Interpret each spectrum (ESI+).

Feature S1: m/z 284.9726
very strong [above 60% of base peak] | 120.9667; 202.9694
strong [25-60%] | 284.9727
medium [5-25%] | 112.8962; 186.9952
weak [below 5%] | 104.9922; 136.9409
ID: Likely inorganic or metal-containing ion. Elutes at 0.4 min.

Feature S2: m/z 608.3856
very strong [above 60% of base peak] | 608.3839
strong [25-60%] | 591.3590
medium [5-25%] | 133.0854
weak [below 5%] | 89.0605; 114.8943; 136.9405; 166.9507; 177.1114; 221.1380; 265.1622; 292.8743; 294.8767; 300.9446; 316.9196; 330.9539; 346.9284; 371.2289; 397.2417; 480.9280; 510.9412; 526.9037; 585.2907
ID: [M+NH4]+ of C26H54O14, probably HO-PEG13-OH, OCCOCCOCCOCCOCCOCCOCCOCCOCCOCCOCCOCCOCCO. Class: Organooxygen compounds. A better scan would help confirm this. Elutes at 0.4 min.
Annotated peaks: m/z 608.3839 C26H58NO14+ precursor | m/z 591.3590 C26H55O14+ | m/z 221.1380 C10H21O5+ (*CCOCCOCCOCCOCCO) | m/z 177.1114 C8H17O4+ (*CCOCCOCCOCCO) | m/z 133.0854 C6H13O3+ (*CCOCCOCCO) | m/z 89.0605 C4H9O2+ (*CCOCCO)
Ranked candidates for C26H54O14 [M+NH4]+: HO-PEG13-OH, OCCOCCOCCOCCOCCOCCOCCOCCOCCOCCOCCOCCOCCO 0.80 | something else 0.20

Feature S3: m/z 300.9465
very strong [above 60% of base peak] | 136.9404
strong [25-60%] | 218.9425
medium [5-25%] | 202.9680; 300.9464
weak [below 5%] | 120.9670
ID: Likely inorganic or metal-containing ion. Elutes at 0.4 min.

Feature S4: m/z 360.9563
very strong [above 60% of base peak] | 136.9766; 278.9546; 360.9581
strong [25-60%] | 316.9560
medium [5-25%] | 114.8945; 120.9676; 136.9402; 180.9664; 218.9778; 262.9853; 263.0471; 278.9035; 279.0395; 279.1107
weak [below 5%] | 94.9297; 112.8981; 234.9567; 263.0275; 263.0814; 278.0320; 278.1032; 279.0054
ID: Likely inorganic or metal-containing ion. Elutes at 0.4 min.

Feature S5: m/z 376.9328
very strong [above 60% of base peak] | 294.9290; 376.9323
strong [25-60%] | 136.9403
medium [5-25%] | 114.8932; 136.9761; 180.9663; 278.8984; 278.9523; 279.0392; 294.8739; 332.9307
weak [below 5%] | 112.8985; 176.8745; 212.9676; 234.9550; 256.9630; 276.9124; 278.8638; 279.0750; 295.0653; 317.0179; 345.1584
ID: Likely inorganic or metal-containing ion. Elutes at 0.4 min.

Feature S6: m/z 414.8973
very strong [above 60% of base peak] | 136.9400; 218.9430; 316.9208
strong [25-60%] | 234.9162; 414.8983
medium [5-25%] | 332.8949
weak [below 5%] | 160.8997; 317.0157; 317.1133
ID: Likely inorganic or metal-containing ion. Elutes at 0.4 min.

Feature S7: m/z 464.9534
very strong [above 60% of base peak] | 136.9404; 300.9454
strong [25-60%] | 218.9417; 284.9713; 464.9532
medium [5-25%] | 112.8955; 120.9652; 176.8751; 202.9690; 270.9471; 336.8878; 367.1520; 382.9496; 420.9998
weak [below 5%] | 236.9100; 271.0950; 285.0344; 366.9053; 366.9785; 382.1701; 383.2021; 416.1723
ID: Likely inorganic or metal-containing ion. Elutes at 0.4 min.

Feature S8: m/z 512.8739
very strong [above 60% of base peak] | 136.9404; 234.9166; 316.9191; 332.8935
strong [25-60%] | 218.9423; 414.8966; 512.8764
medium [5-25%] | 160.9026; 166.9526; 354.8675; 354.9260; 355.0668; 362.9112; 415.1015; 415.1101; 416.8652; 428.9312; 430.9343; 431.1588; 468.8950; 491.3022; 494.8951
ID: Likely inorganic or metal-containing ion. Elutes at 0.4 min.

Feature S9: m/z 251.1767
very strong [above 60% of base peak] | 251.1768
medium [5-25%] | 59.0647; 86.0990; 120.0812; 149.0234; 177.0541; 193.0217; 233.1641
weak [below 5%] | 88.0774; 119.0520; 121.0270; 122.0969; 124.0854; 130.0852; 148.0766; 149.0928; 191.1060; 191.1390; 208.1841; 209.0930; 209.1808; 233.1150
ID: Composition C14H23N2O2+; not identified further. A better scan would help confirm this. Elutes at 0.5 min.

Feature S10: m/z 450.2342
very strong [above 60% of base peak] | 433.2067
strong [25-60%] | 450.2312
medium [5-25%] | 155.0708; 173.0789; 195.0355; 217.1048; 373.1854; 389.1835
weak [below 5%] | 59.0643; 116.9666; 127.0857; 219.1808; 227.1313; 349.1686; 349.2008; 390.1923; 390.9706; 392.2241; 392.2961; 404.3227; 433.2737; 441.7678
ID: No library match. No confident formula. Mass differences fit NH3 to 433.2067. Elutes at 0.5 min.

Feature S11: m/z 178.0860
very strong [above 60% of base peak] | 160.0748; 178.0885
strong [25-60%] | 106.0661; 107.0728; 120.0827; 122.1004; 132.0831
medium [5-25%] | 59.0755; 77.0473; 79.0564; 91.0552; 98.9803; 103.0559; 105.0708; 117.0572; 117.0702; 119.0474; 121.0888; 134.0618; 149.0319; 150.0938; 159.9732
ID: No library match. No confident formula. Mass differences fit H2O to 160.0748. Fragments with one fitting formula: 117.0702 C9H9+, 106.0661 C7H8N+, 105.0708 C8H9+, 91.0552 C7H7+. Elutes at 0.5 min.

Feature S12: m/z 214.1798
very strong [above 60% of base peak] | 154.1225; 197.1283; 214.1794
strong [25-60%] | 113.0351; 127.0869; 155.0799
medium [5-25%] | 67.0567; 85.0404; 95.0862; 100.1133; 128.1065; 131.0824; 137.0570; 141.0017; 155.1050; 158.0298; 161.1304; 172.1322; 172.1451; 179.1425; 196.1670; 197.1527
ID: Likely formula C12H23NO2 ([M+H]+, ion C12H24NO2+). Elutes at 0.5 min.

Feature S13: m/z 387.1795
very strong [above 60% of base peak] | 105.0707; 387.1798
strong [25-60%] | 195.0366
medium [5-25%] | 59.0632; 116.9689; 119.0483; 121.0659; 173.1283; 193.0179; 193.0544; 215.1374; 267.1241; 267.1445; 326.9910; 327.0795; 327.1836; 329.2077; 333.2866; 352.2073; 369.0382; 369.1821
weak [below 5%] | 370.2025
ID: Tentatively Cc1ccc(C2OC3COC(c4ccc(C)cc4)OC3C(C(O)CO)O2)cc1 (C22H26O6, [M+H]+). Elutes at 0.6 min.
Annotated peaks: m/z 387.1798 C22H27O6+ precursor | m/z 267.1241 C14H19O5+ | m/z 121.0659 C8H9O+ | m/z 119.0483 C8H7O+ | m/z 105.0707 C8H9+
Ranked candidates for C22H26O6 [M+H]+: Cc1ccc(C2OC3COC(c4ccc(C)cc4)OC3C(C(O)CO)O2)cc1 0.67 | something else 0.33

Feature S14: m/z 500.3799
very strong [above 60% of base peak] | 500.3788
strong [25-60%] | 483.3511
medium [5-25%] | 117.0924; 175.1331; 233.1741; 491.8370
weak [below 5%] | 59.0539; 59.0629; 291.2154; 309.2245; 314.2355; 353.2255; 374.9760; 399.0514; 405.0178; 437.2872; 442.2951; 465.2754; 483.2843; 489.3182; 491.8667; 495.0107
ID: Best ion formula, uncertain: C24H54NO9+. This spectrum alone may not be enough to confirm it. Elutes at 0.6 min.
Annotated peaks: m/z 500.3788 C24H54NO9+ precursor | m/z 483.3511 C24H51O9+ | m/z 233.1741 C12H25O4+ | m/z 175.1331 C9H19O3+
Ranked candidates for C24H50O9 [M+NH4]+: PPG (8), CC(O)COC(C)COC(C)COC(C)COC(C)COC(C)COC(C)COC(C)CO 0.11 | something else 0.89

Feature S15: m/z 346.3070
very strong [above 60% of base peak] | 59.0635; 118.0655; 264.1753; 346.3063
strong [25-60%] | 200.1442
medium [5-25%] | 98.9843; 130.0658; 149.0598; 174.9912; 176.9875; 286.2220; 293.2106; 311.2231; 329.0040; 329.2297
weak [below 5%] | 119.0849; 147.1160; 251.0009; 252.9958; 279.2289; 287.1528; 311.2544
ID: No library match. No confident formula. Fragments with one fitting formula: 130.0658 C9H8N+, 118.0655 C8H8N+. Elutes at 0.6 min.

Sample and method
Organism: Homo sapiens
Method: QTOF positive mode
Material: white subcutaneous adipose tissue
Data set: Metabolomics Workbench ST000662 - GNPS - Lipidomics of hormone-sensitive lipase variants
MassIVE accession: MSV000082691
